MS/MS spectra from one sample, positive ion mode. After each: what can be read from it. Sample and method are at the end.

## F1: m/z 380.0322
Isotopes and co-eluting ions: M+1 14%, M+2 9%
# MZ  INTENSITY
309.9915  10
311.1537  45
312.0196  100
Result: Reads as inorganic or metal-containing ion. A better scan would help confirm this. Estimated probability 0.78. RT = 30.1 min Energy setting: 35.

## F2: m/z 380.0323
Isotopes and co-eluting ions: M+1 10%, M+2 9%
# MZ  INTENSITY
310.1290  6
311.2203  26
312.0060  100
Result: Reads as inorganic or metal-containing ion. A better scan would help confirm this. Estimated probability 0.78. RT = 30.1 min Energy setting: 35.

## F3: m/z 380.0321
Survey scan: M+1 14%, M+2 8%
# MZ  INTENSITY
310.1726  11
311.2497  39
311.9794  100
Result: Reads as inorganic or metal-containing ion. A better scan would help confirm this. Estimated probability 0.78. RT = 30.2 min Energy setting: 35.

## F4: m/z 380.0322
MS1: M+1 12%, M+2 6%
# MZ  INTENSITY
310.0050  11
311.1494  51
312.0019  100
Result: Reads as inorganic or metal-containing ion. A better scan would help confirm this. Estimated probability 0.78. RT = 30.2 min Energy setting: 35.

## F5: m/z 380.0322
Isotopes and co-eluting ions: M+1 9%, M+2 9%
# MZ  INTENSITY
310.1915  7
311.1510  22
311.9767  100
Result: Reads as inorganic or metal-containing ion. A better scan would help confirm this. Estimated probability 0.78. RT = 30.2 min Energy setting: 35.

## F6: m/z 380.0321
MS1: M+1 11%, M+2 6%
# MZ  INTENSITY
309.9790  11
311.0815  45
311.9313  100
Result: Reads as inorganic or metal-containing ion. Estimated probability 0.80. RT = 30.3 min Energy setting: 35.

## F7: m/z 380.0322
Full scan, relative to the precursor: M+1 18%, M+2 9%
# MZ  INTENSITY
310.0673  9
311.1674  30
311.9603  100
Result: Reads as inorganic or metal-containing ion. A better scan would help confirm this. Estimated probability 0.78. RT = 30.3 min Energy setting: 35.

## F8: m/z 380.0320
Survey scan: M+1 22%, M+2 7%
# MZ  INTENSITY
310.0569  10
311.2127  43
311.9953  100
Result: Reads as inorganic or metal-containing ion. A better scan would help confirm this. Estimated probability 0.78. RT = 30.3 min Energy setting: 35.

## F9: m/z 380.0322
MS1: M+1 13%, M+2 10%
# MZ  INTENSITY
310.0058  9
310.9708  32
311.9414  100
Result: Reads as inorganic or metal-containing ion. Estimated probability 0.80. RT = 30.3 min Energy setting: 35.

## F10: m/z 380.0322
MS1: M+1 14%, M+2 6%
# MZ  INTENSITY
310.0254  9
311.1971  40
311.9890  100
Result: Reads as inorganic or metal-containing ion. A better scan would help confirm this. Estimated probability 0.78. RT = 30.4 min Energy setting: 35.

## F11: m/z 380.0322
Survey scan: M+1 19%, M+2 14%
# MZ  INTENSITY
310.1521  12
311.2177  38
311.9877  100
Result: Reads as inorganic or metal-containing ion. A better scan would help confirm this. Estimated probability 0.78. RT = 30.4 min Energy setting: 35.

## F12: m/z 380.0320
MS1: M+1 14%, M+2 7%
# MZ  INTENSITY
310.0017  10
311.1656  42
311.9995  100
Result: Reads as inorganic or metal-containing ion. A better scan would help confirm this. Estimated probability 0.78. RT = 30.4 min Energy setting: 35.

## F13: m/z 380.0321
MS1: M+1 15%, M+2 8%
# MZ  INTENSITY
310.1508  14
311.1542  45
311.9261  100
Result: Reads as inorganic or metal-containing ion. A better scan would help confirm this. Estimated probability 0.78. RT = 30.4 min Energy setting: 35.

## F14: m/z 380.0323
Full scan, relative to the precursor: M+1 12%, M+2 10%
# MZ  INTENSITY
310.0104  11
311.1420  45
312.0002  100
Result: Reads as inorganic or metal-containing ion. A better scan would help confirm this. Estimated probability 0.78. RT = 30.5 min Energy setting: 35.

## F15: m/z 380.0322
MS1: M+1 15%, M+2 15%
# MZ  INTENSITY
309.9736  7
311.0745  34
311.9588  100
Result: Reads as inorganic or metal-containing ion. Estimated probability 0.80. RT = 30.5 min Energy setting: 35.

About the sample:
Source given for the study: Spinacia oleracea
Instrument: LTQ-FT (Thermo Fisher Scientific)
Sample metadata: cultivar: Nihon; tissue: leaf; treatment: no film; organism: Spinacia oleracea
Accession: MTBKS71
